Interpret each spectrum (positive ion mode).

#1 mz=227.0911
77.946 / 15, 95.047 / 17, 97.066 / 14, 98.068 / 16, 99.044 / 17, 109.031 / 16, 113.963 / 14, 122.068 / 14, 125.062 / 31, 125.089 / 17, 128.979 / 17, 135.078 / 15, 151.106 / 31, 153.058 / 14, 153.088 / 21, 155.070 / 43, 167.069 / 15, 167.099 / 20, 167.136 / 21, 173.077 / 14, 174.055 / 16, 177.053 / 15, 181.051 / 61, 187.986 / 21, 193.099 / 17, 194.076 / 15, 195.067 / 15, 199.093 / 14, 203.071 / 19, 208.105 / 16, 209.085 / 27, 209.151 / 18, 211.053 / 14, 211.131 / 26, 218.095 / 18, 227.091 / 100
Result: Best ion formula, uncertain: C11H15O5+. Some main peaks are unassigned, so the spectrum may be mixed. Observed at 2.3 min.

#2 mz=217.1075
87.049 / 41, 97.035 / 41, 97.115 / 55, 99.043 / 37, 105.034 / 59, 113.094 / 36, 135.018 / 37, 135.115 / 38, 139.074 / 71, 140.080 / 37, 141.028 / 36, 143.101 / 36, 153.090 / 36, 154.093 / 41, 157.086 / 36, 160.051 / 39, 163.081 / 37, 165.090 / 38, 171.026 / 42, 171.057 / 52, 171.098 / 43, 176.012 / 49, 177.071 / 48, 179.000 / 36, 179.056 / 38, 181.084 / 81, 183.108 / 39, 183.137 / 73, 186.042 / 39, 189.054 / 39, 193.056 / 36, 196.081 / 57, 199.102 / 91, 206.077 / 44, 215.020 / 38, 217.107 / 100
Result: Best ion formula, uncertain: C10H17O5+. Another ion of the same compound would help confirm this. Some main peaks are unassigned, so the spectrum may be mixed. Observed at 2.4 min.

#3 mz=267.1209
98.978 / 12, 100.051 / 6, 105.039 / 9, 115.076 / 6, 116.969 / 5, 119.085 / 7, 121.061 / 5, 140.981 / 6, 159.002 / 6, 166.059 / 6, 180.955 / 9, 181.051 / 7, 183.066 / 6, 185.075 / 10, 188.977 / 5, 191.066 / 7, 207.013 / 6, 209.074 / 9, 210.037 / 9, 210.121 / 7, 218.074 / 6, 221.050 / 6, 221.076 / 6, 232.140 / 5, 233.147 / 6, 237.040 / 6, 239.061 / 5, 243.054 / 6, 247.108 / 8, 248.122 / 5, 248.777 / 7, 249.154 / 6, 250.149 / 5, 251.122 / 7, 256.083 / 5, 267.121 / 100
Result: Best ion formula, uncertain: C14H19O5+. A better scan would help confirm this. Observed at 2.4 min.

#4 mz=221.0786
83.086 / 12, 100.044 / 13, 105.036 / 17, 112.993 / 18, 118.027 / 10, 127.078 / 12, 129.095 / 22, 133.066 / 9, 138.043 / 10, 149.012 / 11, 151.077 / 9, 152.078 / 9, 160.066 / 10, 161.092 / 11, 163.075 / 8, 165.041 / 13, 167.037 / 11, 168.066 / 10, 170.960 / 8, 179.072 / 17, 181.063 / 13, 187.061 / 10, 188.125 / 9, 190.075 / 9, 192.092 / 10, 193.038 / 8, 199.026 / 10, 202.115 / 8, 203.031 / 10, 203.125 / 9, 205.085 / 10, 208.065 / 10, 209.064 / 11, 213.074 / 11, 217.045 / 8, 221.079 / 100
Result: Best ion formula, uncertain: C10H14NaO4+. Another ion of the same compound would help confirm this. Some main peaks are unassigned, so the spectrum may be mixed. Observed at 2.4 min.

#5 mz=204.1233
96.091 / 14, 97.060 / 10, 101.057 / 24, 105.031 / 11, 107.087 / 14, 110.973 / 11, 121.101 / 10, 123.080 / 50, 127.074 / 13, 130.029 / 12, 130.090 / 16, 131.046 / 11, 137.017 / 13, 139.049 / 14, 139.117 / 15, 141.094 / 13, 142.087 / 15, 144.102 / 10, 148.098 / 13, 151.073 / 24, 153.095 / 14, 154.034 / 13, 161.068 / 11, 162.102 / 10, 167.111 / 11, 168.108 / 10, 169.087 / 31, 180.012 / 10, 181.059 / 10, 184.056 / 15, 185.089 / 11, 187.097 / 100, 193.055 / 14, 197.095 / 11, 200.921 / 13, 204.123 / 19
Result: The ion is C9H18NO4+. Some main peaks are unassigned, so the spectrum may be mixed. Observed at 2.4 min.

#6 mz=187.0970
83.045 / 6, 85.068 / 6, 95.047 / 6, 95.086 / 13 (C7H11+ (loss of C2H4O4)), 103.052 / 6, 105.070 / 7 (C8H9+ (loss of CH6O4)), 106.071 / 6, 109.063 / 6, 112.086 / 7, 122.032 / 6, 123.081 / 99 (C8H11O+ (loss of CH2O2 + H2O)), 124.085 / 29, 125.065 / 7, 125.098 / 9, 133.060 / 10, 141.091 / 27 (C8H13O2+ (loss of CH2O2)), 141.960 / 6, 142.092 / 13, 147.115 / 7, 151.076 / 70 (C9H11O2+ (loss of 2 H2O)), 151.114 / 7, 152.078 / 13, 153.014 / 6, 155.062 / 6, 156.041 / 6, 157.076 / 7, 158.032 / 7, 161.062 / 6, 163.111 / 7, 166.067 / 8, 167.024 / 6, 168.108 / 6, 169.086 / 92 (C9H13O3+ (loss of H2O)), 170.091 / 25, 179.066 / 7, 187.097 / 100 (C9H15O4+ precursor)
Result: Ion C9H15O4+, likely [M+H]+ of C9H14O4; structure open. (p = 0.83). Observed at 2.4 min.
Structure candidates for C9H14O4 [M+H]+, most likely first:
- dihydroaspyrone, CC(O)CC1=CC(O)C(C)OC1=O: 15%
- none of these: 85%

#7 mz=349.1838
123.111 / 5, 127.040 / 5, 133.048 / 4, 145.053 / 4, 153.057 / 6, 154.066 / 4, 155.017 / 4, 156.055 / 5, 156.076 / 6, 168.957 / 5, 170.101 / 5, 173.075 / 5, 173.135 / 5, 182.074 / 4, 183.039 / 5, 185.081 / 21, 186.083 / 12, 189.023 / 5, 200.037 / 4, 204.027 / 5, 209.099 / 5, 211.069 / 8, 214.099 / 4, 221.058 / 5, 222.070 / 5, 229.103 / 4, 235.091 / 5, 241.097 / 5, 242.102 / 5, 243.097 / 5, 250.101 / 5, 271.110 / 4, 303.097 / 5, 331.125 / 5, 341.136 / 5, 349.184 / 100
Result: Best ion formula, uncertain: C14H30NaO8+. Another ion of the same compound would help confirm this. Observed at 2.4 min.

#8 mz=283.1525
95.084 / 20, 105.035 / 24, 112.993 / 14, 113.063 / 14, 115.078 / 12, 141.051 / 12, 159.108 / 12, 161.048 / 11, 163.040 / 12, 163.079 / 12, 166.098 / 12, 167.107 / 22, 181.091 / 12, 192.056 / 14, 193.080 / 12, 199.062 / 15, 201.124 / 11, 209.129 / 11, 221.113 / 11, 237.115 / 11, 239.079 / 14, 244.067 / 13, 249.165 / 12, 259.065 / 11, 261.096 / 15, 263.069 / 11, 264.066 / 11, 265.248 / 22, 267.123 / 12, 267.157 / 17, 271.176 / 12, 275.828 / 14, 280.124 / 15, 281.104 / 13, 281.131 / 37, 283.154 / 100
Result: Best ion formula, uncertain: C15H23O5+. A better scan would help confirm this. Some main peaks are unassigned, so the spectrum may be mixed. Observed at 2.4 min.

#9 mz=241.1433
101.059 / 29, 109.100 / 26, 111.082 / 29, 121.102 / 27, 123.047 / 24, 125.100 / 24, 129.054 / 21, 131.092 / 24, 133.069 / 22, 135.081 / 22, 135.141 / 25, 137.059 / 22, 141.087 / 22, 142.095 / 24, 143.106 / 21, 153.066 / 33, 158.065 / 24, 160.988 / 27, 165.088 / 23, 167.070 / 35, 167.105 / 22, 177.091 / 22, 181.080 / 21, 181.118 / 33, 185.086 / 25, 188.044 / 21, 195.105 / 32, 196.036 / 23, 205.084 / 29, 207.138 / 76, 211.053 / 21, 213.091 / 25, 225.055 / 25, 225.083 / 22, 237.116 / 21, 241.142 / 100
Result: Best ion formula, uncertain: C13H21O4+. Some main peaks are unassigned, so the spectrum may be mixed. Observed at 2.5 min.

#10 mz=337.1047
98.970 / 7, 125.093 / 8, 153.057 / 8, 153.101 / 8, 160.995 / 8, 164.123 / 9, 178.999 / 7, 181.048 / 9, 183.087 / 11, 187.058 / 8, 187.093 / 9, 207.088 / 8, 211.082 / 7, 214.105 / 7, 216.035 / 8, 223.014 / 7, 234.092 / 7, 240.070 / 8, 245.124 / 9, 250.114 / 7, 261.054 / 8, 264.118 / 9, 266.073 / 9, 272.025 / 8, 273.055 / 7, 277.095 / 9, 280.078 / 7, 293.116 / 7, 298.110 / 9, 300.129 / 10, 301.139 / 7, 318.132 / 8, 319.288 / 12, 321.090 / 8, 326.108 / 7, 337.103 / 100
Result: Best ion formula, uncertain: C18H18NaO5+. Another ion of the same compound would help confirm this. Observed at 2.5 min.

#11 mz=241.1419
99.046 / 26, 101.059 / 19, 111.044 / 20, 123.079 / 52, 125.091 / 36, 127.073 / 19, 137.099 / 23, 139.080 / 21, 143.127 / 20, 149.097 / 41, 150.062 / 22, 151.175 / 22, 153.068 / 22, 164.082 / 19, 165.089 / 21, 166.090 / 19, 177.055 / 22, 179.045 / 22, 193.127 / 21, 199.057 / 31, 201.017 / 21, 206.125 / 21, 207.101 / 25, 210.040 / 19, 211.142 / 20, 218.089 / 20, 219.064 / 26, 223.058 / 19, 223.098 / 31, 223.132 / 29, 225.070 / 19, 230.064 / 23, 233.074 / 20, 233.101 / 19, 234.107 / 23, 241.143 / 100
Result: Best ion formula, uncertain: C13H21O4+. The call may need more than this one scan. Some main peaks are unassigned, so the spectrum may be mixed. Observed at 2.5 min.

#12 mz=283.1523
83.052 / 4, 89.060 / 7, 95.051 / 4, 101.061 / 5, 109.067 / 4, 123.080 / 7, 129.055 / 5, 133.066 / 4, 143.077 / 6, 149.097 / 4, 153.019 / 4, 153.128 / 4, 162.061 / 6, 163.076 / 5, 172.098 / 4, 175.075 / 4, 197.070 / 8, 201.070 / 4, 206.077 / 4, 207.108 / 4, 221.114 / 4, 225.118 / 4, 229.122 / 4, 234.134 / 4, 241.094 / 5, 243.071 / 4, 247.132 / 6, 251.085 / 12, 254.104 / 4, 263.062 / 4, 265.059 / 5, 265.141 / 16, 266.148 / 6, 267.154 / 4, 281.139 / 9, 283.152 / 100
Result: Neutral losses: H2O to 265.141, 2 H2O to 247.132, 3 H2O to 229.122. Low-mass fragments fit 101.061 C5H9O2+, 89.060 C4H9O2+. Observed at 2.6 min.

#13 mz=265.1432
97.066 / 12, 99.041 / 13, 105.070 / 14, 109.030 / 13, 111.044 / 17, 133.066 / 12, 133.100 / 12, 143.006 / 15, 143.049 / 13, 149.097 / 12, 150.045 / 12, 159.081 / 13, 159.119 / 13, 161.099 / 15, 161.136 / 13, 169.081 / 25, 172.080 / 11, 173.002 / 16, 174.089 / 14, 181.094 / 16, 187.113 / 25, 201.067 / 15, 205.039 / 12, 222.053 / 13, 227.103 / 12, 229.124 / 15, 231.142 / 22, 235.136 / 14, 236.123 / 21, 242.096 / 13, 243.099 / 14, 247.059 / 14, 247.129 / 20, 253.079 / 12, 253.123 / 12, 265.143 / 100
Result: Ion C15H21O4+, likely [M+H]+ of C15H20O4; structure open. Observed at 2.6 min.

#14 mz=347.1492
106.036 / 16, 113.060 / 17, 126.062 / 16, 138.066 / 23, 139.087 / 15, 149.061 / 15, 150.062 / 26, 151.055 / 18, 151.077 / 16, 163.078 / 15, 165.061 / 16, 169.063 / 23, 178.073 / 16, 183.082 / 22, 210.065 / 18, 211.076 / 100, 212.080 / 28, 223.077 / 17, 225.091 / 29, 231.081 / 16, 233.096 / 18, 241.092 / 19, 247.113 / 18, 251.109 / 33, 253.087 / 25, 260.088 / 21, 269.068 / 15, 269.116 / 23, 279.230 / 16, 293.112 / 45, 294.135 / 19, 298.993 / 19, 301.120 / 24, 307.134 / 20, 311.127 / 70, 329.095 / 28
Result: Best ion formula, uncertain: C19H23O6+. Some main peaks are unassigned, so the spectrum may be mixed. Observed at 2.6 min.

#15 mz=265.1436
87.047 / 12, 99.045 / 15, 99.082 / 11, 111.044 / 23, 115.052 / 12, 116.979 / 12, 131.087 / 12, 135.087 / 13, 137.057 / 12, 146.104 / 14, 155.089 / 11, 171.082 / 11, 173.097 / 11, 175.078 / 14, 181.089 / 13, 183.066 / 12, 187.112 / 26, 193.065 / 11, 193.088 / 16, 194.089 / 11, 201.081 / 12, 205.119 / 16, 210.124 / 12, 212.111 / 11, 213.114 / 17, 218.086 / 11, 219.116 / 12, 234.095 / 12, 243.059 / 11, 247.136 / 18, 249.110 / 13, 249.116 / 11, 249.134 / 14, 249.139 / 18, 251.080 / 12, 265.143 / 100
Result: The ion is C15H21O4+. Some main peaks are unassigned, so the spectrum may be mixed. Observed at 2.6 min.

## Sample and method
Organism: Homo sapiens
Acquired on: maXis (Bruker Daltonics maXis series)
Preparation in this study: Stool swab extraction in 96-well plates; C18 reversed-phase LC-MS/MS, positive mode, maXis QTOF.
Material: human stool
Project: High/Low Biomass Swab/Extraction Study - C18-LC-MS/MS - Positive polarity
Keywords: HighBiomass, LowBiomass
